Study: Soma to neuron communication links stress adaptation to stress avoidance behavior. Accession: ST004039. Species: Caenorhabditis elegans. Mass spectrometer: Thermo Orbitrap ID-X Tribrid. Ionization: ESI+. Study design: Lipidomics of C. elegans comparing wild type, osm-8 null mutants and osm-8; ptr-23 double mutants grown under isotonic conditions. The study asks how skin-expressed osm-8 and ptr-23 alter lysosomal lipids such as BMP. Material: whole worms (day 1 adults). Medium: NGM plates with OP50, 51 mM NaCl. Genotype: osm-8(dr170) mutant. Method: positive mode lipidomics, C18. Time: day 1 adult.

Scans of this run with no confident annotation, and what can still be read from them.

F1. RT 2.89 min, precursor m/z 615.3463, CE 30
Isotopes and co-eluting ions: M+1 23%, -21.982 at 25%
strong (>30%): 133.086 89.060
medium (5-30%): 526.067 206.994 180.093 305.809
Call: Small ions: 133.086 C6H13O3+, 89.060 C4H9O2+. Commonly read as 133.086 (polyethylene glycol unit), 89.060 (polyethylene glycol unit), though other structures fit.

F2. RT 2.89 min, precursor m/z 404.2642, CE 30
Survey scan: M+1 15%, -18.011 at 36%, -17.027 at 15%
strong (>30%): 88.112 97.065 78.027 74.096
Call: Ion formula probably C20H38NO7+. This scan alone may not settle the call. Estimated probability 0.88.
Assigned peaks: 74.096 = C4H12N+; 88.112 = C5H14N+; 97.065 = C6H9O+

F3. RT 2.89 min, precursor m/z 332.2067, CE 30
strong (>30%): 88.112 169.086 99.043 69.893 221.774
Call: Ion formula probably C16H30NO6+. This scan alone may not settle the call. Estimated probability 0.88. The spectrum may be mixed.
Assigned peaks: 88.112 = C5H14N+; 99.043 = C5H7O2+; 169.086 = C9H13O3+

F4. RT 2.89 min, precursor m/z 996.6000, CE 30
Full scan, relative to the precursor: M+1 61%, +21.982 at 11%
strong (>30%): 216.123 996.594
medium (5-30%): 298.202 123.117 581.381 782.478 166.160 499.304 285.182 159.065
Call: Small ions: 159.065 C7H11O4+, 123.117 C9H15+.

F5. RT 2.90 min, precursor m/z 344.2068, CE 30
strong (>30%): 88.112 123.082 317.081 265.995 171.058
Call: Ion formula probably C17H30NO6+. This ion alone may not settle the call. The spectrum may be mixed.

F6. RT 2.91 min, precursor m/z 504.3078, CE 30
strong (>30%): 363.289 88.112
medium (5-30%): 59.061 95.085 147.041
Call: Probably LPE 20:3, C25H46NO7P, as [M+H]+. Estimated probability 0.72. The spectrum may be mixed.
Assigned peaks: 88.112 = C5H14N+; 95.085 = C7H11+; 363.289 = C23H39O3+

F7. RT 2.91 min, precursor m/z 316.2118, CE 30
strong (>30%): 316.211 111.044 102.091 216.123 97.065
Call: Ion formula probably C16H30NO5+. Estimated probability 0.85. The spectrum may be mixed.
Chance of each structure for C16H29NO5 [M+H]+: 0.18 COC(=O)CCC(=O)OCCN1C(C)(C)CC(O)CC1(C)C; 0.82 something else
Assigned peaks: 97.065 = C6H9O+; 102.091 = C5H12NO+; 111.044 = C6H7O2+; 216.123 = C10H18NO4+; 316.211 = C16H30NO5+ precursor

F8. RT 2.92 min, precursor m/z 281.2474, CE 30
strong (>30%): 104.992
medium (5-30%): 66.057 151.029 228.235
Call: Ion formula probably C18H33O2+. This scan alone may not settle the call. Some main peaks are unassigned, so the spectrum may be mixed. The spectrum may be mixed.

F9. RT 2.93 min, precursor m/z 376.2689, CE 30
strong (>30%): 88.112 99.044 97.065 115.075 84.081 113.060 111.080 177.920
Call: Ion formula probably C19H38NO6+. Estimated probability 0.68. The spectrum may be mixed.
Assigned peaks: 84.081 = C5H10N+; 88.112 = C5H14N+; 97.065 = C6H9O+; 99.044 = C5H7O2+; 111.080 = C7H11O+; 113.060 = C6H9O2+; 115.075 = C6H11O2+

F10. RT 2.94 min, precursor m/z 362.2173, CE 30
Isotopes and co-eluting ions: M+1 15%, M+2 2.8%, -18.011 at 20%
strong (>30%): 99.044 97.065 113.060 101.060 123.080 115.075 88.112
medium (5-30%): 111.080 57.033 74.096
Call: Ion formula C17H32NO7+; adduct and structure open. This scan alone may not settle the call. Estimated probability 0.95.
Assigned peaks: 57.033 = C3H5O+; 97.065 = C6H9O+; 99.044 = C5H7O2+; 101.060 = C5H9O2+; 111.080 = C7H11O+; 113.060 = C6H9O2+; 115.075 = C6H11O2+; 123.080 = C8H11O+

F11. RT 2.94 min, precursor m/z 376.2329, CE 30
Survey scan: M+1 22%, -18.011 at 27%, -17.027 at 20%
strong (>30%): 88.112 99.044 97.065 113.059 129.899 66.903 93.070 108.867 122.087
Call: Ion formula probably C18H34NO7+. This scan alone may not settle the call. Estimated probability 0.76.
Assigned peaks: 88.112 = C5H14N+; 93.070 = C7H9+; 97.065 = C6H9O+; 99.044 = C5H7O2+; 113.059 = C6H9O2+

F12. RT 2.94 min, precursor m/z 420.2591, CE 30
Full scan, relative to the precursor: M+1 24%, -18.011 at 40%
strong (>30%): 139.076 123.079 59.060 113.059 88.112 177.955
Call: Ion formula probably C20H38NO8+. This scan alone may not settle the call. Estimated probability 0.83.
Assigned peaks: 88.112 = C5H14N+; 113.059 = C6H9O2+; 123.079 = C8H11O+; 139.076 = C8H11O2+

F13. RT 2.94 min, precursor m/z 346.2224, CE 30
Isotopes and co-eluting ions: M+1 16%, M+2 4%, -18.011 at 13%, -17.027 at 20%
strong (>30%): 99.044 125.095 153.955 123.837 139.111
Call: Ion formula probably C17H32NO6+. This scan alone may not settle the call. Estimated probability 0.71.
Assigned peaks: 99.044 = C5H7O2+; 125.095 = C8H13O+; 139.111 = C9H15O+

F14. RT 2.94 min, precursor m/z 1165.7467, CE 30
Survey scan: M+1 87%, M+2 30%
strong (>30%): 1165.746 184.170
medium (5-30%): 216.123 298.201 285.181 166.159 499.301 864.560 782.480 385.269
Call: Small ions: 166.159 C11H20N+.

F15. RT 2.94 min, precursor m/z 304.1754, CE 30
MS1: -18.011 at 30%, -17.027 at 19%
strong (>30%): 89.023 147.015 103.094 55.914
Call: Ion formula probably C14H26NO6+. This scan alone may not settle the call. Estimated probability 0.83.
Assigned peaks: 89.023 = C3H5O3+

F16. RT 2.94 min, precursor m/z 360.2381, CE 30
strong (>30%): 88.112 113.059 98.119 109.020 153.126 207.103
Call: Ion formula C18H34NO6+; adduct and structure open. This scan alone may not settle the call. Estimated probability 0.91. The spectrum may be mixed.
Assigned peaks: 88.112 = C5H14N+; 113.059 = C6H9O2+; 153.126 = C10H17O+

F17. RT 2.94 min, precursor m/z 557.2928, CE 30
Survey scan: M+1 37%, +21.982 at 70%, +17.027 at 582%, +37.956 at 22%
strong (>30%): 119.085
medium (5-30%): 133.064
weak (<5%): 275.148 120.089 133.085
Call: Small ions: 119.085 C9H11+. Formula candidates: C32H45O6S+ 0.19.

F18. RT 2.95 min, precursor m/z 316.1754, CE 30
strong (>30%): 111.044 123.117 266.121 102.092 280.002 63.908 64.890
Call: Ion formula probably C15H26NO6+. This scan alone may not settle the call. Estimated probability 0.87. The spectrum may be mixed.
Assigned peaks: 102.092 = C5H12NO+; 111.044 = C6H7O2+; 123.117 = C9H15+

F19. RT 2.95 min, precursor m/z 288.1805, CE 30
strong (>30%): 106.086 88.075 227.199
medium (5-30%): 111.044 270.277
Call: Ion formula probably C14H26NO5+. Estimated probability 0.84. The spectrum may be mixed.
Assigned peaks: 88.075 = C4H10NO+; 106.086 = C4H12NO2+; 111.044 = C6H7O2+

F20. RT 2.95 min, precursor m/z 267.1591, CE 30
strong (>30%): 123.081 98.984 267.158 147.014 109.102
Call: Ion formula probably C15H23O4+. The spectrum may be mixed.

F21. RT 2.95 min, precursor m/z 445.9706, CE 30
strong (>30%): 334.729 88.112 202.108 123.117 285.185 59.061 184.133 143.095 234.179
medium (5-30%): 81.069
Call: Small ions: 88.112 C5H14N+, 81.069 C6H9+, 59.061 C2H7N2+. The spectrum may be mixed.

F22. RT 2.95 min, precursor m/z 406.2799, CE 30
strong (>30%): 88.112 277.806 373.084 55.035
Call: Ion formula probably C20H40NO7+. This scan alone may not settle the call. Some main peaks are unassigned, so the spectrum may be mixed. The spectrum may be mixed.

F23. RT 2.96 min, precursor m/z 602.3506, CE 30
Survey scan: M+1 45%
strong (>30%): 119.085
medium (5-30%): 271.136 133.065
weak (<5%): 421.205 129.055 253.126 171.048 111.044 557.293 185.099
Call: Formula candidates: C34H52NO6S+ 0.83. If C34H52NO6S+: fragment formulas: 271.136 C14H23O3S+, 133.065 C9H9O+, 119.085 C9H11+.

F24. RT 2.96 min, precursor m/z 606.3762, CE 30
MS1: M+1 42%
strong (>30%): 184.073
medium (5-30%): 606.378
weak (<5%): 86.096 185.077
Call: A weak lead: PC 22:2;O, C30H56NO9P, [M+H]+. Estimated probability 0.56.
Assigned peaks: 184.073 = C5H15NO4P+; 606.378 = C30H57NO9P+ precursor

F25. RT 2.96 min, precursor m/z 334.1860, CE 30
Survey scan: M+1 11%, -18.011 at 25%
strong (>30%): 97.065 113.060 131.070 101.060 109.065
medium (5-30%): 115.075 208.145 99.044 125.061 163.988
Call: Ion C15H28NO7+, likely [M+NH4]+ of C15H24O7; structure open. Estimated probability 0.79.
Assigned peaks: 97.065 = C6H9O+; 99.044 = C5H7O2+; 101.060 = C5H9O2+; 109.065 = C7H9O+; 113.060 = C6H9O2+; 115.075 = C6H11O2+; 131.070 = C6H11O3+; 208.145 = C13H20O2+•

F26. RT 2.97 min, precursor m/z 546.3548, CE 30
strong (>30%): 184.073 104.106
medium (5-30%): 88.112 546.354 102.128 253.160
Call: Probably LPC 20:3, C28H52NO7P, as [M+H]+. Estimated probability 0.72. The spectrum may be mixed.
Assigned peaks: 88.112 = C5H14N+; 102.128 = C6H16N+; 104.106 = C5H14NO+; 184.073 = C5H15NO4P+; 546.354 = C28H53NO7P+ precursor

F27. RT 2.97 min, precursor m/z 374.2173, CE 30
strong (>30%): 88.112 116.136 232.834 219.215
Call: Ion formula probably C18H32NO7+. This scan alone may not settle the call. Some main peaks are unassigned, so the spectrum may be mixed. The spectrum may be mixed.

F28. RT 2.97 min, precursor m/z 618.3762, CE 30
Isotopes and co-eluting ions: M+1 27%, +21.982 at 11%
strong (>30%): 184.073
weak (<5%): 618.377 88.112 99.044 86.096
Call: Ion formula probably C31H57NO9P+. Likely class: Glycerophospholipids. Estimated probability 0.63.
Assigned peaks: 88.112 = C5H14N+; 184.073 = C5H15NO4P+; 618.377 = C31H57NO9P+ precursor

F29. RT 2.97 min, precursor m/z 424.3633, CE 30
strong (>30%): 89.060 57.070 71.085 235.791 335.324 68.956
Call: Likely Laureth-5, CCCCCCCCCCCCOCCOCCOCCOCCOCCO or a close isomer (C22H46O6, [M+NH4]+). Estimated probability 0.71. The spectrum may be mixed.
Chance of each structure for C22H46O6 [M+NH4]+: 0.71 Laureth-5, CCCCCCCCCCCCOCCOCCOCCOCCOCCO; 0.29 something else
Assigned peaks: 57.070 = C4H9+; 71.085 = C5H11+

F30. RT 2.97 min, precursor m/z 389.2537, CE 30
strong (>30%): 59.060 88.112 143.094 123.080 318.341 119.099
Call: Ion formula probably C20H37O7+. This ion alone may not settle the call. Some main peaks are unassigned, so the spectrum may be mixed. The spectrum may be mixed.

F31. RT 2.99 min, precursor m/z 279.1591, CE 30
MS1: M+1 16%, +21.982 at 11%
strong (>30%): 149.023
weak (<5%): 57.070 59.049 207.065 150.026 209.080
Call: Tentatively Dibutyl phthalate, CCCCOC(=O)c1ccccc1C(=O)OCCCC or a related isomer (C16H22O4, [M+H]+). Likely class: Benzene and substituted derivatives. Estimated probability 0.55.
Chance of each structure for C16H22O4 [M+H]+: 0.55 Dibutyl phthalate, CCCCOC(=O)c1ccccc1C(=O)OCCCC; 0.11 Diisobutyl phthalate, CC(C)COC(=O)c1ccccc1C(=O)OCC(C)C; 0.34 something else
Assigned peaks: 149.023 = C8H5O3+

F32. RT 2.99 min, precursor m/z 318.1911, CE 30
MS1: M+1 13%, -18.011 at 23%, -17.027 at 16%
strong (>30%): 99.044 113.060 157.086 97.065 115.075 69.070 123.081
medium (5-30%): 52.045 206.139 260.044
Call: Ion formula probably C15H28NO6+. Estimated probability 0.87.
Assigned peaks: 69.070 = C5H9+; 97.065 = C6H9O+; 99.044 = C5H7O2+; 113.060 = C6H9O2+; 115.075 = C6H11O2+; 123.081 = C8H11O+; 157.086 = C8H13O3+; 206.139 = C9H20NO4+

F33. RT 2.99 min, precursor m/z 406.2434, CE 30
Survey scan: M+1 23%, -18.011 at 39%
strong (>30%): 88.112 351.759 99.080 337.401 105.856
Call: Ion formula C19H36NO8+; adduct and structure open. This scan alone may not settle the call. Some main peaks are unassigned, so the spectrum may be mixed.

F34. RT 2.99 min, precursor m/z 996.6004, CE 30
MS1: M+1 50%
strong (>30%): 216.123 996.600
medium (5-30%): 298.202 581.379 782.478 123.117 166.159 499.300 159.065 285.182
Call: Small ions: 166.159 C11H20N+, 123.117 C9H15+.
